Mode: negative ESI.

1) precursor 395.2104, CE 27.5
96.9601=1000 HO4S-
395.2103=446 C18H35O7S- (precursor)
79.9573=20
Ion formula probably C18H35O7S-.
Ranked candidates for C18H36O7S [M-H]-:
  10-hydroxy-9-sulfooxyoctadecanoic acid, CCCCCCCCC(O)C(CCCCCCCC(=O)O)OS(=O)(=O)O: 0.09
  9-hydroxy-10-sulfooxyoctadecanoic acid, CCCCCCCCC(OS(=O)(=O)O)C(O)CCCCCCCC(=O)O: 0.07
  none of these: 0.84

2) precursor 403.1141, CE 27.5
403.1137=1000 C19H19N2O8- (precursor)
327.0980=328
283.1083=307
371.0881=221
309.0875=166
176.0353=124 C9H6NO3-
239.1186=106 C15H15N2O-
190.0507=100 C10H8NO3-
59.0138=98 C2H3O2-
253.0617=97 C14H9N2O3-
The ion is C19H19N2O8-.

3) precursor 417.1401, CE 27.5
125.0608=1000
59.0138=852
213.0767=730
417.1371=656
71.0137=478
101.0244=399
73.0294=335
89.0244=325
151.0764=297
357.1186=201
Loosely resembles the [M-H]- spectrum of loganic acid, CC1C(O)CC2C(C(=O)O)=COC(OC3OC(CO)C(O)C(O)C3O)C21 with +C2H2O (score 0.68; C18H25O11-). Neutral losses: C2H4O2 to 357.1186. By mass alone: 125.0608 C7H9O2-, 101.0244 C4H5O3-, 89.0244 C3H5O3-, 73.0294 C3H5O2-, 71.0137 C3H3O2-, 59.0138 C2H3O2-. Possible markers: 89.0244 (lactate).

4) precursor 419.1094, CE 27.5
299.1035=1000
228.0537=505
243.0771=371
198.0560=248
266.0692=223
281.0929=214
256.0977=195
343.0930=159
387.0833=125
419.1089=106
Neutral losses: CH4O to 387.0833, C6H8O6 to 243.0771.

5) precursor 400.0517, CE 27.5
61.9883=1000
277.0351=68 C13H9O7-
319.0453=29
337.0564=29
161.0244=28
177.0188=25
233.0453=22
59.0138=21
Ion formula probably C15H14NO12-.

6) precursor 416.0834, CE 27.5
191.0560=1000 C7H11O6-
161.0243=366 C9H5O3-
384.1011=333
162.0276=302
353.0871=141
59.0138=118 C2H3O2-
133.0294=101 C8H5O2-
71.0138=89 C3H3O2-
134.0327=82
135.0452=79 C8H7O2-
Ion formula probably C16H18NO12-.

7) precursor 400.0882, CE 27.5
191.0559=1000 C7H11O6-
337.0924=183
61.9882=70
85.0295=56 C4H5O2-
59.0137=44 C2H3O2-
192.0593=38
338.0961=27
93.0346=24
163.0400=23
Ion formula probably C16H18NO11-.

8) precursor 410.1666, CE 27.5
61.9883=1000
59.0137=78 C2H3O2-
96.9601=54
Ion formula probably C16H28NO11-.

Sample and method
Study organism: Forsythia viridissima
MS platform: Q Exactive
Data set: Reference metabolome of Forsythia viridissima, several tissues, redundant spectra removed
